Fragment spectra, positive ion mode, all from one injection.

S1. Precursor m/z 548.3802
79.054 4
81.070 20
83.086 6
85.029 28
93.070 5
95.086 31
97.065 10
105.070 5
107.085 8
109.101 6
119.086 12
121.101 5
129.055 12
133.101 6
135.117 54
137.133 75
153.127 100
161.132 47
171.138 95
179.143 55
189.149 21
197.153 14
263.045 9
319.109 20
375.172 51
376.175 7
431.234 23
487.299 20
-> Ion C28H54NO9+, likely [M+NH4]+ of C28H50O9; structure open. Likely class: Fatty Acyls. (p = 0.98). tR 350 s.
Candidates for C28H50O9 [M+NH4]+, with the chance of each: CCCCCCC=CCC(CC(=O)OC(CCCCCCC)CC(=O)O)OC1OC(C)C(O)C(O)C1O 0.29; CCCCCCC=CCC(CC(=O)O)OC(=O)CC(CCCCCCC)OC1OC(C)C(O)C(O)C1O (in silico) 0.04; not listed 0.67

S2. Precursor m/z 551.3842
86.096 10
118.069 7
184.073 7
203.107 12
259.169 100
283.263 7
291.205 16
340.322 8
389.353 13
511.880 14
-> Assigned ions: 389.353 C25H45N2O+, 259.169 C17H23O2+, 203.107 C13H15O2+, 86.096 C5H12N+. Ion formula probably C34H51N2O4+. (p = 0.65). tR 338 s.
Candidates for C34H50N2O4 [M+H]+, with the chance of each: CC(C)(C)c1cc(CCC(=O)NNC(=O)CCc2cc(C(C)(C)C)c3c(c2)C(C)(C)CO3)cc(C(C)(C)C)c1O 0.11; CC(C)(C)c1cc(C=CC(=O)NNC(=O)CCc2cc(C(C)(C)C)c(O)c(C(C)(C)C)c2)cc(C(C)(C)C)c1O 0.05; not listed 0.84

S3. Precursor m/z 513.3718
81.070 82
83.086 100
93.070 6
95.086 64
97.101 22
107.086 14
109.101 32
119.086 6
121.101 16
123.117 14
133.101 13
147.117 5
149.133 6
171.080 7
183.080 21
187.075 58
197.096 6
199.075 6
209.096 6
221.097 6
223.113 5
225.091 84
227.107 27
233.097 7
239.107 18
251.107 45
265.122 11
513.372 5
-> Fragment formulas: 225.091 C15H13O2+, 83.086 C6H11+. Tentatively CC(C)=CCCC(C)=CCCC(C)=CCCC(C)=CCCC(C)=CCC1=C(C)C(=O)c2ccccc2C1=O or a related isomer (C36H48O2, [M+H]+). Likely class: Prenol lipids. (p = 0.50). tR 469 s.
Candidates for C36H48O2 [M+H]+, with the chance of each: CC(C)=CCCC(C)=CCCC(C)=CCCC(C)=CCCC(C)=CCC1=C(C)C(=O)c2ccccc2C1=O 0.43; not listed 0.57

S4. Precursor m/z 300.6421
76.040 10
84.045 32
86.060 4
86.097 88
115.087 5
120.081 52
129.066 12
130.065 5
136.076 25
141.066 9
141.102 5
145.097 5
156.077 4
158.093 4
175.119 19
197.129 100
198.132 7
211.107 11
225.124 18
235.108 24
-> By mass alone: 86.097 C5H12N+, 84.045 C4H6NO+, 76.040 C2H6NO2+. Commonly read as 86.097 (leucine or isoleucine immonium), 84.045 (glutamate or glutamine fragment), though other structures fit. tR 101 s.

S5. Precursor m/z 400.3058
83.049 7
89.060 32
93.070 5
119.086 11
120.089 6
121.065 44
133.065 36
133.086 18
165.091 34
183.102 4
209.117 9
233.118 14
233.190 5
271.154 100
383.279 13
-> Losses from the precursor: NH3 to 383.279. Peaks explained: 271.154 C14H23O5+, 121.065 C8H9O+. Likely Triton X-45(n=4), CC(C)(C)CC(C)(C)c1ccc(OCCOCCOCCOCCO)cc1 (C22H38O5, [M+NH4]+). Likely class: Benzene and substituted derivatives. (p = 0.77). tR 316 s.
Candidates for C22H38O5 [M+NH4]+, with the chance of each: Triton X-45(n=4), CC(C)(C)CC(C)(C)c1ccc(OCCOCCOCCOCCO)cc1 0.77; not listed 0.23

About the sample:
Sample origin: Homo sapiens
Mass spectrometer: Q Exactive
Study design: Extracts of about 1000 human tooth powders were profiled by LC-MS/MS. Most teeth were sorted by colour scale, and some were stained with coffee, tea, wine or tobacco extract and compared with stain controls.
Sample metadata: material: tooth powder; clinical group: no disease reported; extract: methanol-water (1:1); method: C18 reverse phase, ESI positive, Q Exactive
Title: phase2 1000 teeth
MassIVE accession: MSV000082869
